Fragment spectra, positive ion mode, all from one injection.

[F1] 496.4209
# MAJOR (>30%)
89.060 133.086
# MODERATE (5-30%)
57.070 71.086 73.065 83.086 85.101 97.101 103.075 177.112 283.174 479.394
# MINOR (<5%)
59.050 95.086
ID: Tentatively 3,6,9,12,15,18-Hexaoxadotriacontan-1-ol, CCCCCCCCCCCCCCOCCOCCOCCOCCOCCOCCO or a related isomer (C26H54O7, [M+NH4]+). Class: Organooxygen compounds. (p = 0.57). It comes off at 5.1 min.
Candidates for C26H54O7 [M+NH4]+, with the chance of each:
3,6,9,12,15,18-Hexaoxadotriacontan-1-ol, CCCCCCCCCCCCCCOCCOCCOCCOCCOCCOCCO: 0.57
none of these: 0.43
Peaks:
57.070 = C4H9+
59.050 = C3H7O+
71.086 = C5H11+
73.065 = C4H9O+
83.086 = C6H11+
85.101 = C6H13+
95.086 = C7H11+
97.101 = C7H13+
103.075 = C5H11O2+
283.174 = C12H27O7+
479.394 = C26H55O7+

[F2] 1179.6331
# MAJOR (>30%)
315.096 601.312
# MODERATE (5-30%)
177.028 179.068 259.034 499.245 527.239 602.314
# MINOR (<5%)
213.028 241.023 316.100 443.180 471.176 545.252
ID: Tentative composition C56H102NaO20P2+. Another ion of the same compound would help confirm this. Much of the strong signal is not assigned to this ion. It comes off at 5.1 min.

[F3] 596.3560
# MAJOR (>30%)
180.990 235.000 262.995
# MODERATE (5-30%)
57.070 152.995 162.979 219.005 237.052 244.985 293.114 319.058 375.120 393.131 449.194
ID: Likely formula C28H51O10P ([M+NH4]+, ion C28H55NO10P+). (p = 0.79). It comes off at 5.1 min.
Candidates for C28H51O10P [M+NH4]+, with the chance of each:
CCCCOC(=O)CC(C(=O)OCCCC)P(=O)(OCCCC)C(CC(=O)OCCCC)C(=O)OCCCC (in silico): 0.16
none of these: 0.84
Peaks:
57.070 = C4H9+
152.995 = C3H6O5P+
162.979 = C4H4O5P+
180.990 = C4H6O6P+
219.005 = C7H8O6P+
235.000 = C7H8O7P+
237.052 = C8H14O6P+
244.985 = C8H6O7P+
262.995 = C8H8O8P+
293.114 = C12H22O6P+
319.058 = C12H16O8P+

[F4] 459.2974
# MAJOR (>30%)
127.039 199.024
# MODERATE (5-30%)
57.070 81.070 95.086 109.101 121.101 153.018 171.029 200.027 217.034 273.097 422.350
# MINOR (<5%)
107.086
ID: Likely formula C24H42O8 ([M+H]+, ion C24H43O8+). Class: Carboxylic acids and derivatives. This scan alone may not settle the call. (p = 0.87). It comes off at 5.1 min.
Candidates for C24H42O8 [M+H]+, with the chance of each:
tetrabutyl butane-1,2,3,4-tetracarboxylate, CCCCOC(=O)CC(C(=O)OCCCC)C(CC(=O)OCCCC)C(=O)OCCCC: 0.30
tetrakis(2-methylpropyl) butane-1,2,3,4-tetracarboxylate, CC(C)COC(=O)CC(C(=O)OCC(C)C)C(CC(=O)OCC(C)C)C(=O)OCC(C)C: 0.10
tetrabutan-2-yl butane-1,2,3,4-tetracarboxylate, CCC(C)OC(=O)CC(C(=O)OC(C)CC)C(CC(=O)OC(C)CC)C(=O)OC(C)CC: 0.04
tetratert-butyl butane-1,2,3,4-tetracarboxylate, CC(C)(C)OC(=O)CC(C(=O)OC(C)(C)C)C(CC(=O)OC(C)(C)C)C(=O)OC(C)(C)C: 0.03
none of these: 0.53
Peaks:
57.070 = C4H9+
81.070 = C6H9+
95.086 = C7H11+
107.086 = C8H11+
109.101 = C8H13+
127.039 = C6H7O3+
153.018 = C7H5O4+
171.029 = C7H7O5+
199.024 = C8H7O6+
217.034 = C8H9O7+
273.097 = C12H17O7+

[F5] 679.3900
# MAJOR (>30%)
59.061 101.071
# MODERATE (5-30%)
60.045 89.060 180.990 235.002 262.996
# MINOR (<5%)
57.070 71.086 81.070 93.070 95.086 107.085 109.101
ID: Fragments with one fitting formula: 101.071 C4H9N2O+, 89.060 C4H9O2+, 60.045 C2H6NO+, 59.061 C2H7N2+. It comes off at 5.1 min.

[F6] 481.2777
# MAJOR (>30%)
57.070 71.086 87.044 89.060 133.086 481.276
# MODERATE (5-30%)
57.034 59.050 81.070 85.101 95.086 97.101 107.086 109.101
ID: Likely formula C24H42O8 ([M+Na]+, ion C24H42NaO8+). Class: Carboxylic acids and derivatives. Another ion of the same compound would help confirm this. (p = 0.80). It comes off at 5.1 min.
Peaks:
57.034 = C3H5O+
57.070 = C4H9+
59.050 = C3H7O+
71.086 = C5H11+
81.070 = C6H9+
85.101 = C6H13+
87.044 = C4H7O2+
89.060 = C4H9O2+
95.086 = C7H11+
97.101 = C7H13+
107.086 = C8H11+
109.101 = C8H13+
481.276 = C24H42NaO8+ (precursor)

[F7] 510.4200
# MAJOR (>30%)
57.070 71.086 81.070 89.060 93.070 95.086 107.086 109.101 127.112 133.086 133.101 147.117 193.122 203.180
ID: Fragments with one fitting formula: 147.117 C11H15+, 109.101 C8H13+, 107.086 C8H11+, 95.086 C7H11+, 93.070 C7H9+, 89.060 C4H9O2+, 81.070 C6H9+, 71.086 C5H11+, 57.070 C4H9+. It comes off at 5.2 min.

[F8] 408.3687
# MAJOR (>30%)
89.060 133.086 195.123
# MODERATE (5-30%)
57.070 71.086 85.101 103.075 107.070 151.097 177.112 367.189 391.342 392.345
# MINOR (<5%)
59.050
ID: Tentatively 2-[2-[2-(2-tetradecoxyethoxy)ethoxy]ethoxy]ethanol, CCCCCCCCCCCCCCOCCOCCOCCOCCO or a related isomer (C22H46O5, [M+NH4]+). Class: Organooxygen compounds. (p = 0.67). It comes off at 5.2 min.
Candidates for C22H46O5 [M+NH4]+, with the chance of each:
2-[2-[2-(2-tetradecoxyethoxy)ethoxy]ethoxy]ethanol, CCCCCCCCCCCCCCOCCOCCOCCOCCO: 0.67
none of these: 0.33
Peaks:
57.070 = C4H9+
59.050 = C3H7O+
71.086 = C5H11+
85.101 = C6H13+
103.075 = C5H11O2+
107.070 = C4H11O3+
151.097 = C6H15O4+
195.123 = C8H19O5+
391.342 = C22H47O5+

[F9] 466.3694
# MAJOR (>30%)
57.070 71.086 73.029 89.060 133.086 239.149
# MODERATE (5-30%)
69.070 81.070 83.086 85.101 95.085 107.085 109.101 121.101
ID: Fragments with one fitting formula: 109.101 C8H13+, 107.085 C8H11+, 95.085 C7H11+, 89.060 C4H9O2+, 85.101 C6H13+, 83.086 C6H11+, 81.070 C6H9+, 73.029 C3H5O2+, 71.086 C5H11+, 69.070 C5H9+, 57.070 C4H9+. It comes off at 5.2 min.

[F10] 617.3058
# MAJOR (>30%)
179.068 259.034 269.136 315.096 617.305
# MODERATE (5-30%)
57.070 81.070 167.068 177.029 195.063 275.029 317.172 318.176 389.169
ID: Fragments with one fitting formula: 81.070 C6H9+, 57.070 C4H9+. It comes off at 5.2 min.

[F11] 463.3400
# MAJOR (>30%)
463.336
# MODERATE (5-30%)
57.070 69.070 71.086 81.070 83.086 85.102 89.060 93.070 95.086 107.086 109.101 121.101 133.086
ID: Fragments with one fitting formula: 109.101 C8H13+, 107.086 C8H11+, 95.086 C7H11+, 93.070 C7H9+, 89.060 C4H9O2+, 85.102 C6H13+, 83.086 C6H11+, 81.070 C6H9+, 71.086 C5H11+, 69.070 C5H9+, 57.070 C4H9+. It comes off at 5.2 min.

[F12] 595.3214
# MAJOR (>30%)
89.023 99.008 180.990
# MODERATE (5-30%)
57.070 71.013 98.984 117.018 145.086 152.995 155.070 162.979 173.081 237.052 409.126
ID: Tentative composition C28H52O11P+. (p = 0.65). It comes off at 5.2 min.
Peaks:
57.070 = C4H9+
71.013 = C3H3O2+
89.023 = C3H5O3+
98.984 = H4O4P+
99.008 = C4H3O3+
117.018 = C4H5O4+
145.086 = C7H13O3+
152.995 = C3H6O5P+
155.070 = C8H11O3+
162.979 = C4H4O5P+
173.081 = C8H13O4+
180.990 = C4H6O6P+
237.052 = C8H14O6P+
409.126 = C16H26O10P+

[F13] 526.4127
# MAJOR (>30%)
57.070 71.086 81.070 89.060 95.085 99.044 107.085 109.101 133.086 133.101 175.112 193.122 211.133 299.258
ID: Likely formula C30H52O6 ([M+NH4]+, ion C30H56NO6+). (p = 0.89). It comes off at 5.2 min.
Peaks:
57.070 = C4H9+
71.086 = C5H11+
81.070 = C6H9+
95.085 = C7H11+
99.044 = C5H7O2+
107.085 = C8H11+
109.101 = C8H13+
175.112 = C12H15O+
193.122 = C12H17O2+
211.133 = C12H19O3+
299.258 = C18H35O3+

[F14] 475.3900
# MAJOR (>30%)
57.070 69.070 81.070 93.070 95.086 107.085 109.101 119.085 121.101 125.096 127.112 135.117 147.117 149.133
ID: Tentative formulas, best first: C29H51N2O3+ 0.67; C34H51O+ 0.17; C27H56O4P+ 0.11. The first would be C29H50N2O3 as [M+H]+. If C29H51N2O3+: main product ions: 149.133 C11H17+, 147.117 C11H15+, 135.117 C10H15+, 127.112 C8H15O+, 119.085 C9H11+, 109.101 C8H13+, 107.085 C8H11+, 95.086 C7H11+, 93.070 C7H9+, 81.070 C6H9+, 69.070 C5H9+, 57.070 C4H9+. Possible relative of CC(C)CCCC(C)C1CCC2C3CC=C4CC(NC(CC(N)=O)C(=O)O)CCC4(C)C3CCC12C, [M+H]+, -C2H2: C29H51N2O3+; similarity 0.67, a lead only. It comes off at 5.2 min.

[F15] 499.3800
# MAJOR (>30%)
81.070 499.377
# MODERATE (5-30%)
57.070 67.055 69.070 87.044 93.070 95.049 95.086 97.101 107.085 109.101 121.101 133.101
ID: Tentative composition C32H51O4+. (p = 0.84). It comes off at 5.2 min.
Peaks:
57.070 = C4H9+
67.055 = C5H7+
69.070 = C5H9+
81.070 = C6H9+
87.044 = C4H7O2+
93.070 = C7H9+
95.049 = C6H7O+
95.086 = C7H11+
97.101 = C7H13+
107.085 = C8H11+
109.101 = C8H13+
499.377 = C32H51O4+ (precursor)

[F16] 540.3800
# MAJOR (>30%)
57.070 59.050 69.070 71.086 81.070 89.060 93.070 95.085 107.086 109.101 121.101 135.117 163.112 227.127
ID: Fragments with one fitting formula: 135.117 C10H15+, 109.101 C8H13+, 107.086 C8H11+, 95.085 C7H11+, 93.070 C7H9+, 89.060 C4H9O2+, 81.070 C6H9+, 71.086 C5H11+, 69.070 C5H9+, 59.050 C3H7O+, 57.070 C4H9+. It comes off at 5.2 min.

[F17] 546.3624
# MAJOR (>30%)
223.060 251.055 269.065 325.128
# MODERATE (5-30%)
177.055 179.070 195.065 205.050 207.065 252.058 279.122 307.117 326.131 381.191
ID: Likely formula C28H48O9 ([M+NH4]+, ion C28H52NO9+). (p = 0.88). It comes off at 5.2 min.
Peaks:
177.055 = C10H9O3+
179.070 = C10H11O3+
195.065 = C10H11O4+
205.050 = C11H9O4+
207.065 = C11H11O4+
223.060 = C11H11O5+
251.055 = C12H11O6+
269.065 = C12H13O7+
279.122 = C15H19O5+

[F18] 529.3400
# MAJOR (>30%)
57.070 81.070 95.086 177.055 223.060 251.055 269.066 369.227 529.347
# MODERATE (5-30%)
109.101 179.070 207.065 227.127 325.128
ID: Tentative composition C28H49O9+. Another ion of the same compound would help confirm this. (p = 0.63). It comes off at 5.2 min.
Peaks:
57.070 = C4H9+
81.070 = C6H9+
95.086 = C7H11+
109.101 = C8H13+
177.055 = C10H9O3+
179.070 = C10H11O3+
207.065 = C11H11O4+
223.060 = C11H11O5+
227.127 = C12H19O4+
251.055 = C12H11O6+
269.066 = C12H13O7+
369.227 = C20H33O6+

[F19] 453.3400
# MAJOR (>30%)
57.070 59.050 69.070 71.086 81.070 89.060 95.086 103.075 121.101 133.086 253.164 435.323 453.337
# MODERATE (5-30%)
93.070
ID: Tentative composition C30H45O3+. This scan alone may not settle the call. (p = 0.82). It comes off at 5.2 min.
Peaks:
57.070 = C4H9+
59.050 = C3H7O+
69.070 = C5H9+
71.086 = C5H11+
81.070 = C6H9+
93.070 = C7H9+
95.086 = C7H11+
103.075 = C5H11O2+
435.323 = C30H43O2+
453.337 = C30H45O3+ (precursor)

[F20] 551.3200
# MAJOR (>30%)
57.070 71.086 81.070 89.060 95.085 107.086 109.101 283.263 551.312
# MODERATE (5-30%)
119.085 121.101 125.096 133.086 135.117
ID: Fragments with one fitting formula: 135.117 C10H15+, 119.085 C9H11+, 109.101 C8H13+, 107.086 C8H11+, 95.085 C7H11+, 89.060 C4H9O2+, 81.070 C6H9+, 71.086 C5H11+, 57.070 C4H9+. Tentative formulas, best first: C30H47O9+ 0.28. It comes off at 5.2 min.

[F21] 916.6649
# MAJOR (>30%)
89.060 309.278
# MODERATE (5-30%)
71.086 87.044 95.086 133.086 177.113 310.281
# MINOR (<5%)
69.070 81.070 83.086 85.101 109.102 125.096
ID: Fragments with one fitting formula: 95.086 C7H11+, 89.060 C4H9O2+, 87.044 C4H7O2+, 71.086 C5H11+. It comes off at 5.2 min.

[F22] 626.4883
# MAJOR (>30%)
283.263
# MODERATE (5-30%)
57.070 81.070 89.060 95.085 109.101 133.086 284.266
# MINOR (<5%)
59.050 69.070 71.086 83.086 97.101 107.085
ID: [M+NH4]+ of C32H64O10; probably CCCCCCCCCCCCCCCC(=O)OCCOCCOCCOCCOCCOCCOCCOCCO or a near isomer. Class: Fatty Acyls. (p = 0.74). It comes off at 5.2 min.
Candidates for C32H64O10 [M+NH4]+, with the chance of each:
CCCCCCCCCCCCCCCC(=O)OCCOCCOCCOCCOCCOCCOCCOCCO: 0.74
none of these: 0.26
Peaks:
57.070 = C4H9+
69.070 = C5H9+
71.086 = C5H11+
81.070 = C6H9+
89.060 = C4H9O2+
95.085 = C7H11+
107.085 = C8H11+
109.101 = C8H13+
283.263 = C18H35O2+

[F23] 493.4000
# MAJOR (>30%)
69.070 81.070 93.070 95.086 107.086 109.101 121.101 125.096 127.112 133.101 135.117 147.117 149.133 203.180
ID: Fragments with one fitting formula: 149.133 C11H17+, 147.117 C11H15+, 135.117 C10H15+, 109.101 C8H13+, 107.086 C8H11+, 95.086 C7H11+, 93.070 C7H9+, 81.070 C6H9+, 69.070 C5H9+. Tentative formulas, best first: C29H53N2O4+ 0.49. It comes off at 5.2 min.

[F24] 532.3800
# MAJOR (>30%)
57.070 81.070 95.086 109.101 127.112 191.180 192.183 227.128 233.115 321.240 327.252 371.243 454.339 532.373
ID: Tentative composition C28H54NO8+. (p = 0.82). It comes off at 5.3 min.
Peaks:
57.070 = C4H9+
81.070 = C6H9+
95.086 = C7H11+
109.101 = C8H13+
127.112 = C8H15O+
191.180 = C14H23+
227.128 = C12H19O4+
327.252 = C19H35O4+
371.243 = C20H35O6+
454.339 = C22H48NO8+

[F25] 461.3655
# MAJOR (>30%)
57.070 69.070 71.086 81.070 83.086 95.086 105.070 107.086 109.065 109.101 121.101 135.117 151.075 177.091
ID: Tentative composition C29H49O4+. This scan alone may not settle the call. (p = 0.69). It comes off at 5.3 min.
Peaks:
57.070 = C4H9+
69.070 = C5H9+
71.086 = C5H11+
81.070 = C6H9+
83.086 = C6H11+
95.086 = C7H11+
105.070 = C8H9+
107.086 = C8H11+
109.065 = C7H9O+
109.101 = C8H13+
135.117 = C10H15+
151.075 = C9H11O2+
177.091 = C11H13O2+

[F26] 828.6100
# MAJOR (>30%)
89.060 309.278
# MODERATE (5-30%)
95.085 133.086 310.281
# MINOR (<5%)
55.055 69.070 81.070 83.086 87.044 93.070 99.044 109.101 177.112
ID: Tentatively CCCCCCCCC=CCCCCCCCC(=O)OCCOCCOCCOCCOCCOCCOCCOCCOCCOCCOCCOCCO or a related isomer (C42H82O14, [M+NH4]+). (p = 0.69). It comes off at 5.3 min.
Candidates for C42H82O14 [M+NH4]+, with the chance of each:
CCCCCCCCC=CCCCCCCCC(=O)OCCOCCOCCOCCOCCOCCOCCOCCOCCOCCOCCOCCO: 0.69
none of these: 0.31
Peaks:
81.070 = C6H9+
83.086 = C6H11+
87.044 = C4H7O2+
89.060 = C4H9O2+
95.085 = C7H11+
177.112 = C8H17O4+
309.278 = C20H37O2+

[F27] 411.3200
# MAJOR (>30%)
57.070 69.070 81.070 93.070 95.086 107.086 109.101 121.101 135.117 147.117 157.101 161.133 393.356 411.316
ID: Fragments with one fitting formula: 161.133 C12H17+, 157.101 C12H13+, 147.117 C11H15+, 135.117 C10H15+, 109.101 C8H13+, 107.086 C8H11+, 95.086 C7H11+, 93.070 C7H9+, 81.070 C6H9+, 69.070 C5H9+, 57.070 C4H9+. Tentative formulas, best first: C23H43N2O4+ 0.27. It comes off at 5.3 min.

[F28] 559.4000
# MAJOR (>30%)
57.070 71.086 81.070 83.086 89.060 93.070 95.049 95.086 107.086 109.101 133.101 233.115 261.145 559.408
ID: Fragments with one fitting formula: 109.101 C8H13+, 107.086 C8H11+, 95.086 C7H11+, 93.070 C7H9+, 89.060 C4H9O2+, 83.086 C6H11+, 81.070 C6H9+, 71.086 C5H11+, 57.070 C4H9+. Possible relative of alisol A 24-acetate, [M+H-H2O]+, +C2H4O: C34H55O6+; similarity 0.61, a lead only. It comes off at 5.3 min.

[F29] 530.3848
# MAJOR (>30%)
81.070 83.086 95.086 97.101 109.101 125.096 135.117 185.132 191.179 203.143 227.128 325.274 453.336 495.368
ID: Ion formula C32H52NO5+; adduct and structure open. This scan alone may not settle the call. (p = 0.95). It comes off at 5.3 min.
Peaks:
81.070 = C6H9+
83.086 = C6H11+
95.086 = C7H11+
97.101 = C7H13+
109.101 = C8H13+
135.117 = C10H15+
185.132 = C14H17+
191.179 = C14H23+
203.143 = C14H19O+
227.128 = C12H19O4+
325.274 = C20H37O3+
453.336 = C30H45O3+
495.368 = C32H49NO3+•

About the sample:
Organism or sample type: Homo sapiens
Mass spectrometer: Q Exactive
Study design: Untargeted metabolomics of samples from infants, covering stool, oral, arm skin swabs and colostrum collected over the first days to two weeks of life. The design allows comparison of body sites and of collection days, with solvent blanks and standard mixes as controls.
Extract: ethanol-water (9:1)
Time: day 3
Method: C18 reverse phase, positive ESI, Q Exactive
Material: arm skin swab
